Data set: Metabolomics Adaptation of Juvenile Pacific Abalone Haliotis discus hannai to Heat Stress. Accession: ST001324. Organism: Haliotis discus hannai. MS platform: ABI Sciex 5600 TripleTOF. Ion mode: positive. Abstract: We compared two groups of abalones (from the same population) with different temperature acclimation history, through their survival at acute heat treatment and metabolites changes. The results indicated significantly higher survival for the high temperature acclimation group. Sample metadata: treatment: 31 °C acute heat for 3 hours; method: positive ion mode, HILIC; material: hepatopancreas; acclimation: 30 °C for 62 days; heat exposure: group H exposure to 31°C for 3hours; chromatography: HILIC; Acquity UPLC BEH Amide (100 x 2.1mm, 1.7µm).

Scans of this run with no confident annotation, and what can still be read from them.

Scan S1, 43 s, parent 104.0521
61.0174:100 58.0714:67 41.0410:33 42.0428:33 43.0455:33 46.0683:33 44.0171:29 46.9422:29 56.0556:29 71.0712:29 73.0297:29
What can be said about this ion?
Ion formula probably C4H10NS+. May be an in-source fragment. Some main peaks are unassigned, so the spectrum may be mixed.

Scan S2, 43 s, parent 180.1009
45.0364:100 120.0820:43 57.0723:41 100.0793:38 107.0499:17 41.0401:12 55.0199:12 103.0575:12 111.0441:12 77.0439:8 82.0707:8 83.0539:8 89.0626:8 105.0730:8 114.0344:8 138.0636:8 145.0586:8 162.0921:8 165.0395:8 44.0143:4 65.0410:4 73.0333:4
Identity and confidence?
Neutral losses: C2H4O2 to 120.0820. Main product ions: 120.0820 C8H10N+, 107.0499 C7H7O+. Likely formula C10H13NO2 ([M+H]+, ion C10H14NO2+). Some main peaks are unassigned, so the spectrum may be mixed.

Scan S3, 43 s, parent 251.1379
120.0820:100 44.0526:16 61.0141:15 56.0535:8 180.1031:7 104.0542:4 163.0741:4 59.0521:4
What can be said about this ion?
Peaks explained: 180.1031 C10H14NO2+, 120.0820 C8H10N+. Tentatively COC(=O)C(Cc1ccccc1)NC(=O)C(C)N or a related isomer (C13H18N2O3, [M+H]+). Likely class: Carboxylic acids and derivatives. Estimated probability 0.52.
Candidates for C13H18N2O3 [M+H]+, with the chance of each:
- 0.52 COC(=O)C(Cc1ccccc1)NC(=O)C(C)N
- 0.48 not listed

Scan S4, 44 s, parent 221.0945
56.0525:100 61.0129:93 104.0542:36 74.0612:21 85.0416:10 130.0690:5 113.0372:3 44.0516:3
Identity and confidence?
Ion formula probably C8H17N2O3S+. The call may need more than this one scan. Some main peaks are unassigned, so the spectrum may be mixed.

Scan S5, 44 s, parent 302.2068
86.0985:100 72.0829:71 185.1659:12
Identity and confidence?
Fragments: 185.1659 C10H21N2O+, 86.0985 C5H12N+, 72.0829 C4H10N+. Tentatively Ile-Val-Ala, CCC(C)C(N)C(=O)NC(C(=O)NC(C)C(=O)O)C(C)C or a related isomer (C14H27N3O4, [M+H]+). Estimated probability 0.51.
Candidates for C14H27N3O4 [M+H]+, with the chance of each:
- 0.24 Ile-Val-Ala, CCC(C)C(N)C(=O)NC(C(=O)NC(C)C(=O)O)C(C)C
- 0.04 Val-Ile-Ala, CCC(C)C(NC(=O)C(N)C(C)C)C(=O)NC(C)C(=O)O
- 0.03 Leu-Val-Ala, CC(C)CC(N)C(=O)NC(C(=O)NC(C)C(=O)O)C(C)C
- 0.69 not listed

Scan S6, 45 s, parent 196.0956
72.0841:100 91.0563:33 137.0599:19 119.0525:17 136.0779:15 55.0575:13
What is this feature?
Peaks explained: 137.0599 C8H9O2+, 136.0779 C8H10NO+, 91.0563 C7H7+. Likely formula C10H13NO3 ([M+H]+, ion C10H14NO3+). Some main peaks are unassigned, so the spectrum may be mixed.

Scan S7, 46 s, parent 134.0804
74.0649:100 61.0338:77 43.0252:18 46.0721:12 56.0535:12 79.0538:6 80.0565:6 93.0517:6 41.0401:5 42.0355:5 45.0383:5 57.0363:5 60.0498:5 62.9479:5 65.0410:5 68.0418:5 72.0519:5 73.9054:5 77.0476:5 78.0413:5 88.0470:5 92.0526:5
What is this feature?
Main product ions: 42.0355 C2H4N+, 41.0401 C3H5+. Ion formula probably C5H12NO3+. Some main peaks are unassigned, so the spectrum may be mixed.

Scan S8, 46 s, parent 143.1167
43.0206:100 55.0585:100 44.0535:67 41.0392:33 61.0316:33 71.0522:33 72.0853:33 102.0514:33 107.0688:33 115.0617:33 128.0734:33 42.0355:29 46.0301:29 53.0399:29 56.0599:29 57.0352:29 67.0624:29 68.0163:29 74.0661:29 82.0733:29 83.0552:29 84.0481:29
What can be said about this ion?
Ion formula probably C7H15N2O+. The call may need more than this one scan. Some main peaks are unassigned, so the spectrum may be mixed.
